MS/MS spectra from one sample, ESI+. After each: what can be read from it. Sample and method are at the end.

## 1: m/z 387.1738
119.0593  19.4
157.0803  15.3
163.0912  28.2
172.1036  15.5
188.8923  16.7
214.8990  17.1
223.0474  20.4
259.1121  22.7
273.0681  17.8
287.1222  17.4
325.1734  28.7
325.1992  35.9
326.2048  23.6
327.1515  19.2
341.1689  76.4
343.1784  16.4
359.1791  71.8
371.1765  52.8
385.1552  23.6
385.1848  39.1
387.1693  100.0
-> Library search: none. No confident formula. Mass differences fit CO to 359.1791, C2H4O2 to 327.1515. Observed at 104 s.

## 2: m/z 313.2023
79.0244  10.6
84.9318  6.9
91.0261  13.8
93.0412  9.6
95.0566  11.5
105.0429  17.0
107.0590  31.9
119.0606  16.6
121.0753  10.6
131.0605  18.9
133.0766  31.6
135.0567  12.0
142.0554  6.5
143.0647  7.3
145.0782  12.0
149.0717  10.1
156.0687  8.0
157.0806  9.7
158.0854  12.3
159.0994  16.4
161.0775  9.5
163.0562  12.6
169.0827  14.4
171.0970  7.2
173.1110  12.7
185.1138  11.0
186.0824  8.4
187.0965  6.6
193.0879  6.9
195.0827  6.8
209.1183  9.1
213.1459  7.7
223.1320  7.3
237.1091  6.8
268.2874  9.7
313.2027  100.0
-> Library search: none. No confident formula. Small ions: 131.0605 C8H7N2+, 119.0606 C7H7N2+. Observed at 357 s.

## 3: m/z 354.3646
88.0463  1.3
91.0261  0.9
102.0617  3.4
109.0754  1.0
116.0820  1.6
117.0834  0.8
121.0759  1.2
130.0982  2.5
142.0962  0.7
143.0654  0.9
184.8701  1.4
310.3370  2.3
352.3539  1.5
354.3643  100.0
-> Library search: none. No confident formula. Small ions: 121.0759 C7H9N2+, 116.0820 C4H10N3O+. Observed at 576 s.

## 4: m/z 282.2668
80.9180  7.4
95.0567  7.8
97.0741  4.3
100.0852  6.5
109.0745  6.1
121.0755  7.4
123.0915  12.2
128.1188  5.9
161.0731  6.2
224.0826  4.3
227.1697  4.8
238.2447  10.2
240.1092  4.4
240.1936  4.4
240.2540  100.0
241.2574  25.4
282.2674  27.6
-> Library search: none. No confident formula. Small ions: 123.0915 C7H11N2+. Observed at 728 s.

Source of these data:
Species: Sarcophyton trocheliophorum
Instrument: maXis
Run details: setting: Turtle Cove; material: soft coral crude extract; method: C18 reverse phase, ESI positive, maXis; latitude and longitude as deposited: 7.08 N, 134.26 E; extract: dichloromethane-methanol (1:1)
Data set: Sarcophyton coral samples from Palau
Keywords: Sarcophyton, cembrane, cembranoid, terpene, diterpene, Palau
